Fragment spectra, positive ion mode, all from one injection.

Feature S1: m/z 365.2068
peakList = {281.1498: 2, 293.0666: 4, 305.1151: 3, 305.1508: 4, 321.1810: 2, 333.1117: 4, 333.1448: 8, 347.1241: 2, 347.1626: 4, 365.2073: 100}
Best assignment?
No confident formula. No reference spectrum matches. Elutes at 6.6 min.

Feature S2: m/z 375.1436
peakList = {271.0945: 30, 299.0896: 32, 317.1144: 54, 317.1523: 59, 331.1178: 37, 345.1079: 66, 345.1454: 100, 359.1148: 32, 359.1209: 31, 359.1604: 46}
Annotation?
Tentative composition C20H23O7+. Elutes at 6.6 min.

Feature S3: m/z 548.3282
peakList = {59.0500: (11, "C3H7O+"), 89.0603: (33, "C4H9O2+ from *CCOCCO"), 117.0550: (100, "C5H9O3+"), 133.0860: (26, "C6H13O3+ from *CCOCCOCCO"), 161.0809: (13, "C7H13O4+"), 177.1123: (7, "C8H17O4+ from *CCOCCOCCOCCO"), 303.3271: 7, 303.3485: 7, 516.1600: 5, 530.2105: 5}
Annotation?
[M+NH4]+ of C23H46O13, probably COC(=O)COCCOCCOCCOCCOCCOCCOCCOCCOCCOCCO. Likely class: Carboxylic acids and derivatives. Elutes at 6.7 min.
Chance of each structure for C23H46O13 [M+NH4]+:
  COC(=O)COCCOCCOCCOCCOCCOCCOCCOCCOCCOCCO 0.71
  O=C(O)CCOCCOCCOCCOCCOCCOCCOCCOCCOCCOCCO 0.04
  something else 0.25

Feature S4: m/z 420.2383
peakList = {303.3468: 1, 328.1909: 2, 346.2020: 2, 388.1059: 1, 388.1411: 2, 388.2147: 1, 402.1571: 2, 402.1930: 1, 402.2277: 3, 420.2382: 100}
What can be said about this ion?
C23H34NO6+; most likely C23H33NO6 as [M+H]+. No structure assigned. Elutes at 6.7 min.

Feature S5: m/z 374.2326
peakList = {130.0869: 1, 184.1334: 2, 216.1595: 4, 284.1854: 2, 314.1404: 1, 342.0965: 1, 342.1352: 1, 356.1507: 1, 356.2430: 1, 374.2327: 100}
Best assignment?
Low-mass fragments fit 130.0869 C6H12NO2+. Candidate ion formulas, none certain: C22H32NO4+ (score 0.22, explains 36%). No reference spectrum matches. Elutes at 6.7 min.

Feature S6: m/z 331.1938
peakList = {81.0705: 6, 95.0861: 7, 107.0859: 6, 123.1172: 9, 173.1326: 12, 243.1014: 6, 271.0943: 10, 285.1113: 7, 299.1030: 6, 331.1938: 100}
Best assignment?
Low-mass fragments fit 173.1326 C13H17+, 123.1172 C9H15+, 107.0859 C8H11+, 95.0861 C7H11+, 81.0705 C6H9+. No confident formula. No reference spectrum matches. Elutes at 6.7 min.

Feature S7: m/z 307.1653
peakList = {159.0806: (4, "C11H11O+"), 187.0755: (5, "C12H11O2+"), 201.0911: (5, "C13H13O2+"), 247.0965: (7, "C14H15O4+ (loss of C2H8N2)"), 247.1099: 6, 261.1122: (4, "C15H17O4+ (loss of CH6N2)"), 275.1042: 6, 275.1392: (8, "C15H19N2O3+ (loss of CH4O)"), 279.1372: 4, 307.1662: (100, "C16H23N2O4+ (precursor)")}
What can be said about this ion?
Tentative composition C16H23N2O4+. Elutes at 6.7 min.
Chance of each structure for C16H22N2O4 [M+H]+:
  inproquone, CCCOC1=C(N2CC2)C(=O)C(OCCC)=C(N2CC2)C1=O 0.23
  Diatretol, COC1(CC(C)C)NC(=O)C(O)(Cc2ccccc2)NC1=O 0.03
  something else 0.74

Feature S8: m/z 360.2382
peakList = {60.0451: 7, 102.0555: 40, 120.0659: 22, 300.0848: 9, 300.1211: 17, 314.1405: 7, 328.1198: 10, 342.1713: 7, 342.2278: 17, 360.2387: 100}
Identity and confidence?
C18H34NO6+; most likely C18H33NO6 as [M+H]+. No structure assigned. Elutes at 6.8 min.

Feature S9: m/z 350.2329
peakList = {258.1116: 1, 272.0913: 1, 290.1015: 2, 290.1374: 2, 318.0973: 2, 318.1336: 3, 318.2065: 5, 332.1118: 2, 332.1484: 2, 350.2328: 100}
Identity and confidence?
Ion formula C20H32NO4+; adduct and structure open. Elutes at 6.8 min.

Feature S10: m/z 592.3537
peakList = {59.0499: (15, "C3H7O+"), 87.0446: (6, "C4H7O2+"), 89.0603: (32, "C4H9O2+"), 117.0549: (100, "C5H9O3+"), 133.0861: (23, "C6H13O3+"), 144.0657: 12, 161.0811: (11, "C7H13O4+"), 177.1122: (12, "C8H17O4+"), 182.0813: (8, "C9H12NO3+"), 303.3464: 8}
Best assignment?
Tentatively COC(=O)COCCOCCOCCOCCOCCOCCOCCOCCOCCOCCOCCO (C25H50O14, [M+NH4]+). Likely class: Carboxylic acids and derivatives. Elutes at 6.8 min.
Chance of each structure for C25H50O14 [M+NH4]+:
  COC(=O)COCCOCCOCCOCCOCCOCCOCCOCCOCCOCCOCCO 0.70
  something else 0.30

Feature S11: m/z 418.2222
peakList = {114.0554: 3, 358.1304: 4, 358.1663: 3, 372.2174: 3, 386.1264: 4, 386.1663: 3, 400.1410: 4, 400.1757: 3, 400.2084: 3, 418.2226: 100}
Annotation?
Tentative composition C23H32NO6+. Elutes at 6.8 min.

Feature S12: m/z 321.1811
peakList = {201.0913: (3, "C13H13O2+"), 215.1070: (4, "C14H15O2+"), 243.1013: (4, "C15H15O3+ (loss of C2H10N2O)"), 247.1098: 3, 261.0755: 4, 261.1116: (4, "C15H17O4+ (loss of C2H8N2)"), 261.1249: (6, "C14H17N2O3+ (loss of C3H8O)"), 289.1205: 5, 289.1547: (58, "C16H21N2O3+ (loss of CH4O)"), 321.1812: (100, "C17H25N2O4+ (precursor)")}
Which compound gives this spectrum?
Tentative composition C17H25N2O4+. A better scan would help confirm this. Elutes at 6.8 min.

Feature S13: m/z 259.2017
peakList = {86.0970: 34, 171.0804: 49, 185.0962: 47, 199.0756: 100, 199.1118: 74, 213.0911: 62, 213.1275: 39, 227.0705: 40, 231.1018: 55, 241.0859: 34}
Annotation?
Tentative composition C13H27N2O3+. This spectrum alone may not be enough to confirm it. Elutes at 6.8 min.

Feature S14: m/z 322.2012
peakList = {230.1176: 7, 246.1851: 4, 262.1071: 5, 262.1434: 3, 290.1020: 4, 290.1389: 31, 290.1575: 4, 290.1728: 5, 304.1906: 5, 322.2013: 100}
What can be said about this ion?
Ion formula C18H28NO4+; adduct and structure open. Elutes at 6.8 min.

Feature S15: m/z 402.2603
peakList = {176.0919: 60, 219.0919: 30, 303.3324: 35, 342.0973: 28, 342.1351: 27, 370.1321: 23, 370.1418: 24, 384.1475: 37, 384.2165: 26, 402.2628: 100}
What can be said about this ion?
No confident formula. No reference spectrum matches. Elutes at 6.8 min.

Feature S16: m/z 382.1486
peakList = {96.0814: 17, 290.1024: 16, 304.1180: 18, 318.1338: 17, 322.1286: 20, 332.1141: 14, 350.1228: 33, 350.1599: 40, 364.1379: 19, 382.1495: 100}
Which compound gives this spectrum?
Losses from the precursor: H2O to 364.1379, CH4O to 350.1228, C2H4O2 to 322.1286, CH2O2 + H2O to 318.1338. Candidate ion formulas, none certain: C18H24NO8+ (score 0.65, explains 72%). Top candidate: [M+H]+ of C18H23NO8. If C18H24NO8+: assigned ions: 350.1228 C17H20NO7+, 332.1141 C17H18NO6+, 322.1286 C16H20NO6+, 318.1338 C17H20NO5+, 304.1180 C16H18NO5+, 290.1024 C15H16NO5+, 96.0814 C6H10N+. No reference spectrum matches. Elutes at 6.9 min.

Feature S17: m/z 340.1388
peakList = {192.1020: (27, "C11H14NO2+"), 215.0816: 58, 234.1123: (30, "C13H16NO3+"), 248.0916: (20, "C13H14NO4+ (loss of C3H8O3)"), 280.1195: (26, "C14H18NO5+ (loss of C2H4O2)"), 308.0795: 35, 308.1134: (40, "C15H18NO6+ (loss of CH4O)"), 308.1480: 32, 322.1290: (23, "C16H20NO6+ (loss of H2O)"), 340.1379: (100, "C16H22NO7+ (precursor)")}
What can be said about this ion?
Tentative composition C16H22NO7+. Elutes at 6.9 min.

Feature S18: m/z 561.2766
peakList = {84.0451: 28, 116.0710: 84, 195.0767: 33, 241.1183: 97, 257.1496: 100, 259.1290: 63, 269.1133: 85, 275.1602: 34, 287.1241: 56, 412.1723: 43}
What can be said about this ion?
Candidate ion formulas, none certain: C24H41N4O11+ (score 0.57, explains 92%). Top candidate: [M+H]+ of C24H40N4O11. If C24H41N4O11+: fragments: 412.1723 C18H26N3O8+, 287.1241 C12H19N2O6+, 275.1602 C12H23N2O5+, 269.1133 C12H17N2O5+, 259.1290 C11H19N2O5+, 257.1496 C12H21N2O4+, 241.1183 C11H17N2O4+, 195.0767 C9H11N2O3+, 116.0710 C5H10NO2+, 84.0451 C4H6NO+. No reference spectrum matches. Elutes at 6.9 min.

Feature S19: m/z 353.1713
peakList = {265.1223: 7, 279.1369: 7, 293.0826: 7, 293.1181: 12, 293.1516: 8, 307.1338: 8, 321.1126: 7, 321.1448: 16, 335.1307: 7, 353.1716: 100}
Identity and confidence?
Tentative composition C20H26NaO4+. This ion alone may not settle the call. Elutes at 6.9 min.

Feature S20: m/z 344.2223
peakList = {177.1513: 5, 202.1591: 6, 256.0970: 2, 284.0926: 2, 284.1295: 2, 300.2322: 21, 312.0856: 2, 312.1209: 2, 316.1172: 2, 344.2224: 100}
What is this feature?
Losses from the precursor: CO2 to 300.2322. Candidate ion formulas, none certain: C21H30NO3+ (score 0.68, explains 50%). Top candidate: [M+H]+ of C21H29NO3. If C21H30NO3+: fragment formulas: 300.2322 C20H30NO+, 202.1591 C14H20N+. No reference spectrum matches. Elutes at 6.9 min.

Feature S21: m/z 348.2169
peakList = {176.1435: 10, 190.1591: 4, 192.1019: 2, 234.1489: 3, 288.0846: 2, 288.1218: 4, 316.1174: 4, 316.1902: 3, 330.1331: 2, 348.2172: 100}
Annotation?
C20H30NO4+; most likely C20H29NO4 as [M+H]+. No structure assigned. Elutes at 6.9 min.

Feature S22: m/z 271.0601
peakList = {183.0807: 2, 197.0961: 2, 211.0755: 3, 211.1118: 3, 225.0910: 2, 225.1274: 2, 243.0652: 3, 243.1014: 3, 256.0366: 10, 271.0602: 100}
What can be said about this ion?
Ion formula C15H11O5+; adduct and structure open. Elutes at 7.0 min.

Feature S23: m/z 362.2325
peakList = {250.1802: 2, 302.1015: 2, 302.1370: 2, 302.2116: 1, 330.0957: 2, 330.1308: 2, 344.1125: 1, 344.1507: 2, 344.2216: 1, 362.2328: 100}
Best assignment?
Tentative composition C21H32NO4+. Elutes at 7.0 min.

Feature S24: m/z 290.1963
peakList = {102.0554: (19, "C4H8NO2+"), 184.1334: (34, "C10H18NO2+"), 191.1066: (31, "C12H15O2+ (loss of C2H13NO3)"), 208.1334: (38, "C12H18NO2+ (loss of C2H10O3)"), 223.1331: (18, "C13H19O3+ (loss of CH9NO2)"), 230.0805: 26, 230.1161: 17, 240.1593: (83, "C13H22NO3+ (loss of CH6O2)"), 272.1844: 16, 290.1949: (100, "C14H28NO5+ (precursor)")}
Identity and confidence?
C14H28NO5+; most likely C14H27NO5 as [M+H]+. No structure assigned. Elutes at 7.0 min.

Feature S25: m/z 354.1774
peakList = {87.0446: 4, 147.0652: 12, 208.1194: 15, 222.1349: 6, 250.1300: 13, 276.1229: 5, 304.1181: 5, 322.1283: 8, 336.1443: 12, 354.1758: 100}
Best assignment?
Losses from the precursor: C5H8O4 to 222.1349, C6H10O4 to 208.1194. Low-mass fragments fit 87.0446 C4H7O2+. No confident formula. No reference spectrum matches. Elutes at 7.0 min.

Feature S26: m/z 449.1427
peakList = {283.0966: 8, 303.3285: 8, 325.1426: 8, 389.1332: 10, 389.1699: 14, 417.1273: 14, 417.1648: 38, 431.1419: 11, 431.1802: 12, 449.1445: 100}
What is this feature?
No confident formula. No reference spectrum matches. Elutes at 7.0 min.

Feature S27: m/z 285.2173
peakList = {99.0922: (12, "C5H11N2+"), 109.1016: (3, "C8H13+"), 197.0962: 2, 211.1117: 2, 225.0911: 4, 225.1275: 2, 225.1961: (2, "C13H25N2O+ (loss of C2H4O2)"), 239.1066: 2, 257.1166: 2, 285.2174: (100, "C15H29N2O3+ (precursor)")}
Which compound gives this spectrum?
Tentative composition C15H29N2O3+. Elutes at 7.0 min.

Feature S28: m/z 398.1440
peakList = {288.0869: (31, "C15H14NO5+"), 303.3367: 68, 320.1134: (52, "C16H18NO6+ (loss of C2H6O3)"), 348.1083: (33, "C17H18NO7+ (loss of CH6O2)"), 366.1182: (72, "C17H20NO8+ (loss of CH4O)"), 366.1542: 55, 380.1334: (38, "C18H22NO8+ (loss of H2O)"), 380.1697: 38, 380.2069: 43, 398.1414: (100, "C18H24NO9+ (precursor)")}
What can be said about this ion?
Tentative composition C18H24NO9+. Elutes at 7.0 min.

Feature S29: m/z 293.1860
peakList = {86.0971: (36, "C5H12N+"), 173.0961: (27, "C12H13O+"), 180.1021: (39, "C10H14NO2+"), 205.0863: (30, "C12H13O3+ (loss of C4H12N2)"), 233.0811: 49, 233.0952: 35, 233.1175: (43, "C14H17O3+ (loss of C2H8N2)"), 265.0859: 37, 265.1217: 41, 293.1857: (100, "C16H25N2O3+ (precursor)")}
Identity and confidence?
Tentative composition C16H25N2O3+. Elutes at 7.1 min.

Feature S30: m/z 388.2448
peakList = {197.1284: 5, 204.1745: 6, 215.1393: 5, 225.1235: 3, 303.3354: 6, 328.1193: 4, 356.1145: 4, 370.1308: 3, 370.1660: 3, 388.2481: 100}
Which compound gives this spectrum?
No confident formula. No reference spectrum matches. Elutes at 7.1 min.

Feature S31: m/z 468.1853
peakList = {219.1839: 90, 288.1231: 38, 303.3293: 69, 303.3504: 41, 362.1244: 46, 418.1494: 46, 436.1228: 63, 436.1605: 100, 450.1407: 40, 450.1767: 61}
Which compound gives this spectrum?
Losses from the precursor: H2O to 450.1767, CH4O to 436.1605, C6H12O6 to 288.1231. No confident formula. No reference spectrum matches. Elutes at 7.1 min.

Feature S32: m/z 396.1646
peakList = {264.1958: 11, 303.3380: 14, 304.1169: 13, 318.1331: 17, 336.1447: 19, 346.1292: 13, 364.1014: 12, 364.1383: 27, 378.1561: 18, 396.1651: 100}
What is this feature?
Losses from the precursor: CH4O to 364.1383, C2H4O2 to 336.1447. Candidate ion formulas, none certain: C19H26NO8+ (score 0.89, explains 76%). Top candidate: [M+H]+ of C19H25NO8. If C19H26NO8+: fragments: 378.1561 C19H24NO7+, 364.1383 C18H22NO7+, 346.1292 C18H20NO6+, 336.1447 C17H22NO6+, 318.1331 C17H20NO5+, 264.1958 C16H26NO2+. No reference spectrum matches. Elutes at 7.1 min.

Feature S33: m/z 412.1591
peakList = {82.0657: (29, "C5H8N+"), 114.0917: (26, "C6H12NO+"), 256.0969: (71, "C15H14NO3+"), 288.1222: 50, 352.1380: (32, "C16H19N5NaO3+ (loss of C2H4O2)"), 362.1235: 29, 380.1336: (69, "C17H19N5NaO4+ (loss of CH4O)"), 380.1703: 30, 394.1849: 31, 412.1576: (100, "C18H23N5NaO5+ (precursor)")}
What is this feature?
Tentative composition C18H23N5NaO5+. Elutes at 7.1 min.

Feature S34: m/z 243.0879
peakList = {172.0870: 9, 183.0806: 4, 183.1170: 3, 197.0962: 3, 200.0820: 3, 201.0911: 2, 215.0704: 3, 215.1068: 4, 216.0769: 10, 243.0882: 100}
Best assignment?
Tentatively lumichrome, Cc1cc2nc3[nH]c(=O)[nH]c(=O)c3nc2cc1C (C12H10N4O2, [M+H]+). Elutes at 7.1 min.

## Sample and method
Listed for the study as a whole: Synechococcus, environmental samples
Mass spectrometer: Orbitrap QExactive HF
Preparation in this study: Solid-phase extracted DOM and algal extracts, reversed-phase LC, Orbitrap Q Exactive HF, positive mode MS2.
Sample: material: mixture of algal extract and marine DOM
Title: DOM Interlab-LCMS 2021 - lab15
